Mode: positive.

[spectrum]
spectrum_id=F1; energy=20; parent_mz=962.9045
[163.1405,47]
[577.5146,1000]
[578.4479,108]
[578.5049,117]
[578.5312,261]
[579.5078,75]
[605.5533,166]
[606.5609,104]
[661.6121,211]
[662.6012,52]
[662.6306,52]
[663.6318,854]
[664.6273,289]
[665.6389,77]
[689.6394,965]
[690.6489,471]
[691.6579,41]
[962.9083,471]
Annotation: Ion formula C61H120NO6+; adduct and structure open. This scan alone may not settle the call. Retention time: 11.3 min.

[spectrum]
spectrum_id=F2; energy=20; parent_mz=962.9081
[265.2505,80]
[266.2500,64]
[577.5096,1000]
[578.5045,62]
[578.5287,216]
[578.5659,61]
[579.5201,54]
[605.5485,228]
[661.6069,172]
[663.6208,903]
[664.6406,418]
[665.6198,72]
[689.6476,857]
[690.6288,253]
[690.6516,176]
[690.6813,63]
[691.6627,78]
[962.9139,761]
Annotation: Ion formula C61H120NO6+; adduct and structure open. Likely class: Glycerolipids. This scan alone may not settle the call. Retention time: 11.3 min.
Annotated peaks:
- 962.9139 precursor
- 691.6627 C45H87O4+
- 689.6476 C45H85O4+
- 605.5485 C39H73O4+
- 577.5096 C36H67NO4+•

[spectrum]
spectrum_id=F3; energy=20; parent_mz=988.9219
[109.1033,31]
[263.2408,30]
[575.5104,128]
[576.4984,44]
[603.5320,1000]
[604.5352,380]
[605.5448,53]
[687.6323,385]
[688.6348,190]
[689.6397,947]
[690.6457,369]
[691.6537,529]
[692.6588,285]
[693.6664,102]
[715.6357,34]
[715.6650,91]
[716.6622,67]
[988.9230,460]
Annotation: Ion formula C63H122NO6+; adduct and structure open. This scan alone may not settle the call. Retention time: 11.3 min.

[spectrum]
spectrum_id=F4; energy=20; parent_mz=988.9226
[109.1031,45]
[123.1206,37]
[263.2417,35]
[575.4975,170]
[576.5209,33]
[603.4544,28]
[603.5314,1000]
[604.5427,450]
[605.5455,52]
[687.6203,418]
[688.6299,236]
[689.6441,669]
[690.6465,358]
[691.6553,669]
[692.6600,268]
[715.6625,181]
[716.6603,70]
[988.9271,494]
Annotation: Ion formula C63H122NO6+; adduct and structure open. Likely class: Glycerolipids. This scan alone may not settle the call. Retention time: 11.3 min.
Annotated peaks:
- 988.9271 precursor
- 715.6625 C47H87O4+
- 689.6441 C45H85O4+
- 687.6203 C44H81NO4+•
- 604.5427 C39H72O4+•
- 603.5314 C39H71O4+

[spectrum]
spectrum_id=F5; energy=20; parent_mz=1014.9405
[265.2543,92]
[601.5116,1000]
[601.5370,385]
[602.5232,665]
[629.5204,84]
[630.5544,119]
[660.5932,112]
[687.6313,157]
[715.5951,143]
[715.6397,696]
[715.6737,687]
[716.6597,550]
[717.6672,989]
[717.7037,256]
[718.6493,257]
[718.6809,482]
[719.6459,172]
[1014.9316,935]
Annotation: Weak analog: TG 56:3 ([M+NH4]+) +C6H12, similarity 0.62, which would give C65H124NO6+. Retention time: 11.4 min.

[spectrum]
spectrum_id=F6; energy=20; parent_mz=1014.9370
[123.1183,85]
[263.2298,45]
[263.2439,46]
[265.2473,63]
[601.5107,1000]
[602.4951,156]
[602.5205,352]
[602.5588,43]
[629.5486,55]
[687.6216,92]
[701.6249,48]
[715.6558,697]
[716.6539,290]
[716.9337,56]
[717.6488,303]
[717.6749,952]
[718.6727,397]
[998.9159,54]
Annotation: Ion formula C65H124NO6+; adduct and structure open. Likely class: Glycerolipids. This scan alone may not settle the call. Retention time: 11.4 min.
Annotated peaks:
- 998.9159 C64H120NO6+ (loss of CH4)
- 718.6727 C46H88NO4+
- 717.6749 C47H89O4+
- 716.6539 C46H86NO4+
- 715.6558 C47H87O4+
- 629.5486 C41H73O4+

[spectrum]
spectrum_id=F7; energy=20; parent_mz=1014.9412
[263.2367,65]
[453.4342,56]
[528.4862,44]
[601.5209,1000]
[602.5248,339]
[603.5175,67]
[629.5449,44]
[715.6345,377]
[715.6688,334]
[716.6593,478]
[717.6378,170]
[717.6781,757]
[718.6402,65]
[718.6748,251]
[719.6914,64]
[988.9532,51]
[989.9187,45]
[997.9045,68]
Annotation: Ion formula C65H124NO6+; adduct and structure open. Likely class: Glycerolipids. This scan alone may not settle the call. Retention time: 11.4 min.
Annotated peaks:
- 719.6914 C47H91O4+
- 718.6748 C46H88NO4+
- 717.6781 C47H89O4+
- 717.6378 C46H85O5+
- 716.6593 C46H86NO4+
- 601.5209 C39H69O4+
- 263.2367 C18H31O+

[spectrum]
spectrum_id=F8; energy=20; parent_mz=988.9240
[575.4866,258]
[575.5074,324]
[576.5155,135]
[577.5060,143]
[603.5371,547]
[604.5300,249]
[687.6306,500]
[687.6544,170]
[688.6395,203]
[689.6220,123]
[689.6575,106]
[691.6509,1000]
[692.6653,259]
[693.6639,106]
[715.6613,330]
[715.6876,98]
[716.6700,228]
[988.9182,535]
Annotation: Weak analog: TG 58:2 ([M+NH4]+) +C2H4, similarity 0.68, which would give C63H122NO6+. Retention time: 11.4 min.

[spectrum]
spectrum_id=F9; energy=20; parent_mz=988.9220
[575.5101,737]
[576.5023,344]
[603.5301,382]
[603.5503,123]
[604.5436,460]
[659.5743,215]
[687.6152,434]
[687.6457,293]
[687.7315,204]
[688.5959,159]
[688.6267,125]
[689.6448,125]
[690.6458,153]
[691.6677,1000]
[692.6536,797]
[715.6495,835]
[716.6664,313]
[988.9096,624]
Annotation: Ion formula C63H122NO6+; adduct and structure open. Likely class: Glycerolipids. Retention time: 11.4 min.
Annotated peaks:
- 716.6664 C47H88O4+•
- 715.6495 C46H85NO4+•
- 692.6536 C44H86NO4+
- 689.6448 C45H85O4+
- 688.6267 C44H82NO4+
- 688.5959 C44H80O5+•
- 687.6457 C42H87O6+
- 687.6152 C44H81NO4+•
- 604.5436 C39H72O4+•
- 576.5023 C36H66NO4+

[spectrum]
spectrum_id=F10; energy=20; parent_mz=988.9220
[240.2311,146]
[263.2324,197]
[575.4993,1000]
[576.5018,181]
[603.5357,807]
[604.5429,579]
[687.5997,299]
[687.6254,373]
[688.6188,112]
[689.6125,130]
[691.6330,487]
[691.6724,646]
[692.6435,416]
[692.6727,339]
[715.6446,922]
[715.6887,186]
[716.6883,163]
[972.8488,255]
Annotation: Ion formula C63H122NO6+; adduct and structure open. Retention time: 11.4 min.

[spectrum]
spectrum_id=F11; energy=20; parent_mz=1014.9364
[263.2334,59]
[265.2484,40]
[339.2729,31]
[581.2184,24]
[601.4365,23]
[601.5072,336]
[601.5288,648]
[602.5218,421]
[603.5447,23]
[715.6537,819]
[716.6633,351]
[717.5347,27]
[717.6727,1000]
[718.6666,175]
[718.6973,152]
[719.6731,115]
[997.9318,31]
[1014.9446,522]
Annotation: Ion formula C65H124NO6+; adduct and structure open. Likely class: Glycerolipids. This scan alone may not settle the call. Retention time: 11.4 min.
Annotated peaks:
- 1014.9446 precursor
- 718.6666 C46H88NO4+
- 717.6727 C47H89O4+
- 716.6633 C47H88O4+•
- 601.5072 C38H67NO4+•

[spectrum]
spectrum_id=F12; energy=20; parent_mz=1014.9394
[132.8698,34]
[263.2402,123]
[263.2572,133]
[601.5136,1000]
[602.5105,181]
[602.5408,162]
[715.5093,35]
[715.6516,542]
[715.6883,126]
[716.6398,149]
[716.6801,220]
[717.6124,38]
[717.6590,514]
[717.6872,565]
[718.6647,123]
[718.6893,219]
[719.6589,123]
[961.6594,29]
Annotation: Ion formula C65H124NO6+; adduct and structure open. This scan alone may not settle the call. Retention time: 11.5 min.

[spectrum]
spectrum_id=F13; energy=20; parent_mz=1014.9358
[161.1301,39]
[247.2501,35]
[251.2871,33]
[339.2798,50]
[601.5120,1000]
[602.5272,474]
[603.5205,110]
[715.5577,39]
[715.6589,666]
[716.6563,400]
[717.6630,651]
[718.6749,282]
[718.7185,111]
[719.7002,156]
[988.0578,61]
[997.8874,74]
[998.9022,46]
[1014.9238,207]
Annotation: Ion formula C65H124NO6+; adduct and structure open. Likely class: Glycerolipids. Retention time: 11.5 min.
Annotated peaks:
- 718.6749 C46H88NO4+
- 717.6630 C46H87NO4+•
- 716.6563 C46H86NO4+
- 715.6589 C47H87O4+
- 603.5205 C38H69NO4+•
- 602.5272 C39H70O4+•

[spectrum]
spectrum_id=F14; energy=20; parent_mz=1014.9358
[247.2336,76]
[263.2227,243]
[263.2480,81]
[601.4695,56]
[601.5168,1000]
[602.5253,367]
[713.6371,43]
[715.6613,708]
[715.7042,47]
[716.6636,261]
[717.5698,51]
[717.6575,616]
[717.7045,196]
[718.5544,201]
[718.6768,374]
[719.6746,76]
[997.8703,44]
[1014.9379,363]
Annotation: Likely formula C65H120O6 ([M+NH4]+, ion C65H124NO6+). Likely class: Glycerolipids. This scan alone may not settle the call. Retention time: 11.5 min.
Annotated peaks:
- 1014.9379 precursor
- 715.6613 C47H87O4+
- 602.5253 C39H70O4+•
- 601.5168 C39H69O4+
- 263.2227 C14H31O4+

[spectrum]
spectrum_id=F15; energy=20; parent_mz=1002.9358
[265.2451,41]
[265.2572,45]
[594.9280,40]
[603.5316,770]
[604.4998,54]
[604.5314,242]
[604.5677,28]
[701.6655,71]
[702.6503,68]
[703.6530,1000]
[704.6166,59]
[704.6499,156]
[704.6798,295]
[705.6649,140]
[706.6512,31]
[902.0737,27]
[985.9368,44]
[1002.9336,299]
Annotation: Ion formula C64H124NO6+; adduct and structure open. This scan alone may not settle the call. Retention time: 11.6 min.

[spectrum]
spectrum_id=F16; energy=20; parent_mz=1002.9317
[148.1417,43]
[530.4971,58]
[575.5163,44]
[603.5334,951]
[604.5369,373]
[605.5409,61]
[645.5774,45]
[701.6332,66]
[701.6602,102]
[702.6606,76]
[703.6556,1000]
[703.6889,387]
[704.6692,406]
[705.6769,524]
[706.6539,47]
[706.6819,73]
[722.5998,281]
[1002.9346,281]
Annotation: Best ion formula, uncertain: C64H124NO6+. Retention time: 11.6 min.
Annotated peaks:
- 1002.9346 precursor
- 705.6769 C46H89O4+
- 703.6556 C46H87O4+
- 702.6606 C42H88NO6+
- 603.5334 C39H71O4+

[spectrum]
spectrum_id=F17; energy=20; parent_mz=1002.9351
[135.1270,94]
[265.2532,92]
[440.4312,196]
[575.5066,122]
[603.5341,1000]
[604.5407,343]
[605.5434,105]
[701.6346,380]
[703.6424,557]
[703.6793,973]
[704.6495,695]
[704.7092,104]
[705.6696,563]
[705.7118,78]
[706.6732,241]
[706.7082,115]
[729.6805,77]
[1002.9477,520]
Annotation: Best ion formula, uncertain: C64H124NO6+. Retention time: 11.6 min.
Annotated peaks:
- 1002.9477 precursor
- 706.7082 C46H92NO3+
- 705.7118 C47H93O3+
- 701.6346 C45H83NO4+•
- 604.5407 C39H72O4+•
- 603.5341 C39H71O4+
- 575.5066 C37H67O4+
- 265.2532 C18H33O+

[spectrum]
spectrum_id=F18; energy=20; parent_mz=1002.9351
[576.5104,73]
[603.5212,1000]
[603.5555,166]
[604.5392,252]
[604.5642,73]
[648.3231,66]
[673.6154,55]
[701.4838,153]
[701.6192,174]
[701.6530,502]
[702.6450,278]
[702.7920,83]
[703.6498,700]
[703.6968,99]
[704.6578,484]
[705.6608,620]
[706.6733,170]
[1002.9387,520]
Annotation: Best ion formula, uncertain: C64H124NO6+. Likely class: Glycerolipids. Retention time: 11.6 min.
Annotated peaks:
- 1002.9387 precursor
- 706.6733 C45H88NO4+
- 704.6578 C45H86NO4+
- 703.6968 C47H91O3+
- 703.6498 C45H85NO4+•
- 673.6154 C44H81O4+
- 604.5642 C39H74NO3+
- 604.5392 C39H72O4+•
- 603.5555 C36H75O6+
- 603.5212 C38H69NO4+•

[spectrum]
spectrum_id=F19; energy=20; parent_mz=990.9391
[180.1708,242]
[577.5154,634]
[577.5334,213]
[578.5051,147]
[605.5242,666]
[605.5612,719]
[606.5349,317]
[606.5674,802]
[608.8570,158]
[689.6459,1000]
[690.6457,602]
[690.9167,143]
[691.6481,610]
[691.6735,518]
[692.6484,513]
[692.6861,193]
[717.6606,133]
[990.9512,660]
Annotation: Ion formula C63H124NO6+; adduct and structure open. Retention time: 11.8 min.

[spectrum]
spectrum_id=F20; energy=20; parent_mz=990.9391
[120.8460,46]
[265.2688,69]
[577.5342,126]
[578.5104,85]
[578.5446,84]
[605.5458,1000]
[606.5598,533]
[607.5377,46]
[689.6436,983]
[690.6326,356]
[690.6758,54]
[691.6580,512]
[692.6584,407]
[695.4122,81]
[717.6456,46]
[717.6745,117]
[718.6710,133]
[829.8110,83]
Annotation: Ion formula C63H124NO6+; adduct and structure open. Likely class: Glycerolipids. This scan alone may not settle the call. Retention time: 11.8 min.
Annotated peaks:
- 718.6710 C46H88NO4+
- 717.6745 C47H89O4+
- 692.6584 C44H86NO4+
- 691.6580 C45H87O4+
- 690.6758 C45H88NO3+
- 689.6436 C45H85O4+

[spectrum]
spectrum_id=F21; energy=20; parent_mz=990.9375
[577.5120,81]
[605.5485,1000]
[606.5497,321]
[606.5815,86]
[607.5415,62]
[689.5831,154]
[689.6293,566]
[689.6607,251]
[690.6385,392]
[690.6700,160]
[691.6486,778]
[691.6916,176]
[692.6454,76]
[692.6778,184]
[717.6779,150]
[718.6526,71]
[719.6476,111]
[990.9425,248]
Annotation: Ion formula C63H124NO6+; adduct and structure open. Likely class: Glycerolipids. This scan alone may not settle the call. Retention time: 11.8 min.
Annotated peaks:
- 990.9425 precursor
- 717.6779 C47H89O4+
- 690.6385 C44H84NO4+
- 689.6293 C44H83NO4+•
- 606.5815 C39H76NO3+
- 605.5485 C39H73O4+

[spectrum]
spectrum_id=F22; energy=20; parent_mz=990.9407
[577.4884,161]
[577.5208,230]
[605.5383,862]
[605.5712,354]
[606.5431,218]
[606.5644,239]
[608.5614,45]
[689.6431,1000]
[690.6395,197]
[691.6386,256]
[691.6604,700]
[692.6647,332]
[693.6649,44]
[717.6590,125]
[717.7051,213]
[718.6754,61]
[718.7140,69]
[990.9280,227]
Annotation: Ion formula C63H124NO6+; adduct and structure open. Likely class: Glycerolipids. This scan alone may not settle the call. Retention time: 11.8 min.
Annotated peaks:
- 718.6754 C46H88NO4+
- 717.6590 C46H87NO4+•
- 691.6604 C45H87O4+
- 690.6395 C44H84NO4+
- 689.6431 C45H85O4+
- 608.5614 C38H74NO4+
- 605.5383 C38H71NO4+•
- 577.5208 C37H69O4+

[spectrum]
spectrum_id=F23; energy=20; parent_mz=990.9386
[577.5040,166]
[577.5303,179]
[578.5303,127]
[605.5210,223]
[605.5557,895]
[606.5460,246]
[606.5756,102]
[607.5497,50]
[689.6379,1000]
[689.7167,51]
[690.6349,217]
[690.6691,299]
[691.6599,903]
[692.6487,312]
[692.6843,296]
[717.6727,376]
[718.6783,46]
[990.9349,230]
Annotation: Ion formula C63H124NO6+; adduct and structure open. This scan alone may not settle the call. Retention time: 11.8 min.

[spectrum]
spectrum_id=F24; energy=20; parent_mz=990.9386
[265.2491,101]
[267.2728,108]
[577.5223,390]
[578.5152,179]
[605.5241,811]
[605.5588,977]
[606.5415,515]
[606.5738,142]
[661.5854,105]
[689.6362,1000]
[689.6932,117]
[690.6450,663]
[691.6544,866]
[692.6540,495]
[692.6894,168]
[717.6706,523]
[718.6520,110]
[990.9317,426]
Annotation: Ion formula C63H124NO6+; adduct and structure open. This scan alone may not settle the call. Retention time: 11.8 min.

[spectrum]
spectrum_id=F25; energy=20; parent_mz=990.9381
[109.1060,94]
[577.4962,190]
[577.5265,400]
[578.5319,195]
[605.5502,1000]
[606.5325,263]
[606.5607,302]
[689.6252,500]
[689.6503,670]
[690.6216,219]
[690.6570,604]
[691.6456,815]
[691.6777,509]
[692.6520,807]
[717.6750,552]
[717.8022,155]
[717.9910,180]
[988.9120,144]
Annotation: Ion formula C63H124NO6+; adduct and structure open. This scan alone may not settle the call. Retention time: 11.8 min.

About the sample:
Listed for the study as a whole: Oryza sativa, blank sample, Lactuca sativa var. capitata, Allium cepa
MS platform: Waters Xevo G2 Q-Tof
Run details: organism: Glycine max; cultivar: Tanbaguro; tissue: seed
Data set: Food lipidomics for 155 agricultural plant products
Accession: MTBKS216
